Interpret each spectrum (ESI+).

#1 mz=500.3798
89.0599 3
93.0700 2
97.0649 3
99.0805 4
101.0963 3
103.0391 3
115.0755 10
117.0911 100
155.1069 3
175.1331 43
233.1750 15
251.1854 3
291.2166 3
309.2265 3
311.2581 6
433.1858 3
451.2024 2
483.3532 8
[M+NH4]+ of C24H50O9, probably PPG (8), CC(O)COC(C)COC(C)COC(C)COC(C)COC(C)COC(C)COC(C)CO. RT 454 s.
Annotated peaks: m/z 99.0805 C6H11O+; m/z 115.0755 C6H11O2+; m/z 117.0911 C6H13O2+; m/z 175.1331 C9H19O3+; m/z 233.1750 C12H25O4+; m/z 483.3532 C24H51O9+ loss of NH3
Chance of each structure for C24H50O9 [M+NH4]+: PPG (8), CC(O)COC(C)COC(C)COC(C)COC(C)COC(C)COC(C)COC(C)CO, p=75%; OCCCOCCCOCCCOCCCOCCCOCCCOCCCOCCCO, p=5%; CC(O)COC(C)COC(C)COC(C)COCC(C)OCC(C)OCC(C)OCC(C)O, p=4%; other, p=16%

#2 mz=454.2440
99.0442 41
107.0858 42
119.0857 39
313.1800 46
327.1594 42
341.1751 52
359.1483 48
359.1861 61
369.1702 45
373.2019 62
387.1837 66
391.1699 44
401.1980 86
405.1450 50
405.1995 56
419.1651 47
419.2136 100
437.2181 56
The ion is C23H36NO8+. RT 451 s.
Annotated peaks: m/z 99.0442 C5H7O2+; m/z 107.0858 C8H11+; m/z 119.0857 C9H11+; m/z 313.1800 C20H25O3+; m/z 327.1594 C20H23O4+; m/z 341.1751 C21H25O4+; m/z 359.1483 C20H23O6+ loss of C3H13NO2; m/z 359.1861 C21H27O5+ loss of C2H9NO3; m/z 369.1702 C22H25O5+ loss of CH11NO3; m/z 373.2019 C22H29O5+ loss of CH7NO3; m/z 437.2181 C23H33O8+ loss of NH3

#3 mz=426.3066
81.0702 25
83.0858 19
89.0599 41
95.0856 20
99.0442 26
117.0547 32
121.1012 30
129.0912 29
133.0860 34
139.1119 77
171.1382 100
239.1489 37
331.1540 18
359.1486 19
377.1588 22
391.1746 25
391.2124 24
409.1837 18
Likely formula C20H40O8 ([M+NH4]+, ion C20H44NO8+). RT 494 s.
Annotated peaks: m/z 81.0702 C6H9+; m/z 83.0858 C6H11+; m/z 89.0599 C4H9O2+; m/z 95.0856 C7H11+; m/z 99.0442 C5H7O2+; m/z 117.0547 C5H9O3+; m/z 121.1012 C9H13+; m/z 129.0912 C7H13O2+; m/z 133.0860 C6H13O3+; m/z 139.1119 C9H15O+; m/z 171.1382 C10H19O2+; m/z 239.1489 C10H23O6+

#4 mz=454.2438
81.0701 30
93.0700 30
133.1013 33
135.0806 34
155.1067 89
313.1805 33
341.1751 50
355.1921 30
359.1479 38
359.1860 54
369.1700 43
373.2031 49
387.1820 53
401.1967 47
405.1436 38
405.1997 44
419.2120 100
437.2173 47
Likely formula C23H32O8 ([M+NH4]+, ion C23H36NO8+). RT 458 s.
Annotated peaks: m/z 81.0701 C6H9+; m/z 93.0700 C7H9+; m/z 133.1013 C10H13+; m/z 135.0806 C9H11O+; m/z 155.1067 C9H15O2+; m/z 313.1805 C20H25O3+; m/z 341.1751 C21H25O4+; m/z 359.1860 C21H27O5+ loss of C2H9NO3; m/z 369.1700 C22H25O5+ loss of CH11NO3; m/z 401.1967 C23H29O6+ loss of 2 H2O + NH3; m/z 437.2173 C23H33O8+ loss of NH3

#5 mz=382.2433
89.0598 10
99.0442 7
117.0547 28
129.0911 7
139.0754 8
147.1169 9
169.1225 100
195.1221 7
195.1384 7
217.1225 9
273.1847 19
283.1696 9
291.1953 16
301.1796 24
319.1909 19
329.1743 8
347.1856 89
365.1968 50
The ion is C17H36NO8+. A better scan would help confirm this. Much of the strong signal is not assigned to this ion. RT 475 s.

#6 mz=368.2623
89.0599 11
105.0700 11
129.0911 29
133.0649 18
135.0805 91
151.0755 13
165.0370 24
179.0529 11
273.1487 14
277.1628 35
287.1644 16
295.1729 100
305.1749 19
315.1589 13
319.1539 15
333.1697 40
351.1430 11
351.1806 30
Best ion formula, uncertain: C21H38NO2S+. RT 439 s.
Annotated peaks: m/z 105.0700 C8H9+; m/z 129.0911 C7H13O2+; m/z 133.0649 C9H9O+; m/z 135.0805 C9H11O+; m/z 151.0755 C9H11O2+; m/z 165.0370 C9H9OS+; m/z 179.0529 C10H11OS+; m/z 295.1729 C17H27O2S+ loss of C4H11N

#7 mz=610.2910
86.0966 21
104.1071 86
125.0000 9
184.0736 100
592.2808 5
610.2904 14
By mass alone: 104.1071 C5H14NO+, 86.0966 C5H12N+. RT 456 s.

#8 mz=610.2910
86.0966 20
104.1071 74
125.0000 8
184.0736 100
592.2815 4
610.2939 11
By mass alone: 104.1071 C5H14NO+, 86.0966 C5H12N+. RT 462 s.

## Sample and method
Source given for the study: Ocean Environmental Samples
Instrument: Q Exactive
Study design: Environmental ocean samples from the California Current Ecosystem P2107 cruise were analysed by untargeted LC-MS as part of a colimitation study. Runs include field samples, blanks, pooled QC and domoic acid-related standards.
Method: Q Exactive
Project: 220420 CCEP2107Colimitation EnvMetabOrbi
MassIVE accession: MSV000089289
